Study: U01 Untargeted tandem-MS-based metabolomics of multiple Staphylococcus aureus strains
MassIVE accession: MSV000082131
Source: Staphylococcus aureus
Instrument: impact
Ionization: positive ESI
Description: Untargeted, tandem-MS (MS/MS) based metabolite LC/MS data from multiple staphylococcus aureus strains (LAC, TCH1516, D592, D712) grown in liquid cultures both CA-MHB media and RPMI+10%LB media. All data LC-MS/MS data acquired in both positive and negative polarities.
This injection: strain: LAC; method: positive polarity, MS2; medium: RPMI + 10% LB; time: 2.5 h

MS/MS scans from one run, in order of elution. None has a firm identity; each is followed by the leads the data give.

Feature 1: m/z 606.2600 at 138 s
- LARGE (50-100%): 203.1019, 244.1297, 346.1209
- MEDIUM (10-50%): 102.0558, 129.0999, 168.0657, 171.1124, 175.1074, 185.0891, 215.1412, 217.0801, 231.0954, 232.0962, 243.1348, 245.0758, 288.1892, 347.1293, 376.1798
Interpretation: Ion C24H40N5O13+, likely [M+H]+ of C24H39N5O13; structure open. A better scan would help confirm this.
Peak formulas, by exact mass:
  168.0657 C8H10NO3+
  171.1124 C8H15N2O2+
  175.1074 C7H15N2O3+
  203.1019 C8H15N2O4+
  215.1412 C15H19O+
  217.0801 C8H13N2O5+
  231.0954 C9H15N2O5+
  245.0758 C9H13N2O6+
  288.1892 C13H26N3O4+
  346.1209 C13H20N3O8+

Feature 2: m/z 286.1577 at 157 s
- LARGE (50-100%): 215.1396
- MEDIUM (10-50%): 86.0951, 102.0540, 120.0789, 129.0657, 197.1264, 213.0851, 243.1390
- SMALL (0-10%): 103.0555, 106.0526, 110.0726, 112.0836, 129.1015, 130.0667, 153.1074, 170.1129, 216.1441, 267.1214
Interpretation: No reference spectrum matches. Formula candidates: C13H24N3O2S+ 0.10. Low-mass fragments fit 102.0540 C4H8NO2+, 86.0951 C5H12N+.

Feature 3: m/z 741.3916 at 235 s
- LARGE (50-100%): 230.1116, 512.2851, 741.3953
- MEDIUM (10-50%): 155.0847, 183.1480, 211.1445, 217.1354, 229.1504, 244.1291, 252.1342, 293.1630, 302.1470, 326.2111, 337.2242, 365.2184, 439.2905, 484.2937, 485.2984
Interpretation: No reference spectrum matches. No confident formula. Low-mass fragments fit 155.0847 C12H11+.

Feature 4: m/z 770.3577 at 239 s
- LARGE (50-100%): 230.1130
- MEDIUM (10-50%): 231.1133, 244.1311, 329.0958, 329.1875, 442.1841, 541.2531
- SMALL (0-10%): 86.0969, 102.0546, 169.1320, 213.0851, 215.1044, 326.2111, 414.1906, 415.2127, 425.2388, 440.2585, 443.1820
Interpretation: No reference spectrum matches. No confident formula. Low-mass fragments fit 102.0546 C4H8NO2+, 86.0969 C5H12N+.

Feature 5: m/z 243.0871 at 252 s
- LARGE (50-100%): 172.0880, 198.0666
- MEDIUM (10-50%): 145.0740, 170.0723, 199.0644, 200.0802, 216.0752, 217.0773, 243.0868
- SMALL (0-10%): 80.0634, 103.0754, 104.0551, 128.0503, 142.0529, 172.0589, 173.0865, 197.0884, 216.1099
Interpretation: Ion formula C12H11N4O2+; adduct and structure open. A better scan would help confirm this.

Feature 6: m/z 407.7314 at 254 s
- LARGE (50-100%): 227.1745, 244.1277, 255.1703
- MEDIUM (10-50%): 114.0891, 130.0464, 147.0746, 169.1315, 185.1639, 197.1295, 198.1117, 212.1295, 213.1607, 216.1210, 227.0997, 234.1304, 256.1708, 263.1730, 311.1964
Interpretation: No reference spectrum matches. No confident formula. Low-mass fragments fit 147.0746 C5H11N2O3+.

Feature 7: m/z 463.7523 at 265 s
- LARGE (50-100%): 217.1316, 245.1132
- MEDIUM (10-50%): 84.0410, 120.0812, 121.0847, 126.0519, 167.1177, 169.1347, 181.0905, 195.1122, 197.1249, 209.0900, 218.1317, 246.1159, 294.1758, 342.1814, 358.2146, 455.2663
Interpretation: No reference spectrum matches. No confident formula. Low-mass fragments fit 167.1177 C9H15N2O+, 121.0847 C5H13O3+.

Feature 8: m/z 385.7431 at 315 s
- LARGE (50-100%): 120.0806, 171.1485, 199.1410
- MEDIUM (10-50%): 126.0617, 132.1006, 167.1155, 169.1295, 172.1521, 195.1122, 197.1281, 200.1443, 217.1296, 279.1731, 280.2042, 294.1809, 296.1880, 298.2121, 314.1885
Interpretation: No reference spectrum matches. No confident formula. Low-mass fragments fit 120.0806 C8H10N+. Often a marker: 120.0806 (phenylalanine immonium); isomers are possible.

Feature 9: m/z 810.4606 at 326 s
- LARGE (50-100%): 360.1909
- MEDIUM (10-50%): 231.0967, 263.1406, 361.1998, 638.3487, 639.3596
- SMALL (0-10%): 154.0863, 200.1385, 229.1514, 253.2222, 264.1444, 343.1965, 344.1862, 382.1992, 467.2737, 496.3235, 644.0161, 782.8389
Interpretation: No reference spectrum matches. No confident formula. Low-mass fragments fit 154.0863 C8H12NO2+.

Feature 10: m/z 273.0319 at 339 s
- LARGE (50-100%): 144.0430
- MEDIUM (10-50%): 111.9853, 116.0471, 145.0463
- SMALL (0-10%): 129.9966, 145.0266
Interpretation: Likely Indolokine A5, O=C(O)c1csc(C(=O)c2c[nH]c3ccccc23)n1 (C13H8N2O3S, [M+H]+).
Peak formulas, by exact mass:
  111.9853 C4H2NOS+
  144.0430 C9H6NO+
Chance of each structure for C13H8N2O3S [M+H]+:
  Indolokine A5, O=C(O)c1csc(C(=O)c2c[nH]c3ccccc23)n1 (74%)
  1H-indole-3-carbonyl 1,3-thiazole-4-carboxylate, O=C(OC(=O)c1c[nH]c2ccccc12)c1cscn1 (3%)
  none of these (23%)

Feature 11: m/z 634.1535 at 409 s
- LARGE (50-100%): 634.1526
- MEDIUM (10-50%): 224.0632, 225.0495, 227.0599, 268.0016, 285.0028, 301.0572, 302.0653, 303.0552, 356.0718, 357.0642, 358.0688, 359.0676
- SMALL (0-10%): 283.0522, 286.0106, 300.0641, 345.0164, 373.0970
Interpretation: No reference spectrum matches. Formula candidates: C30H29NNaO13+ 0.08.

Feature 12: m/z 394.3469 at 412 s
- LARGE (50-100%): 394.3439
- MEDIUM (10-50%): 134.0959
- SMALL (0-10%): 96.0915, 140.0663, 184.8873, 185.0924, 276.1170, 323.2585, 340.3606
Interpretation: [M+H]+ of C28H43N; best candidate, uncertain: DODPA, CC(C)(C)CC(C)(C)c1ccc(Nc2ccc(C(C)(C)CC(C)(C)C)cc2)cc1.
Peak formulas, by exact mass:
  134.0959 C9H12N+
  394.3439 precursor
Chance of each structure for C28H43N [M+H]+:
  DODPA, CC(C)(C)CC(C)(C)c1ccc(Nc2ccc(C(C)(C)CC(C)(C)C)cc2)cc1 (57%)
  none of these (43%)
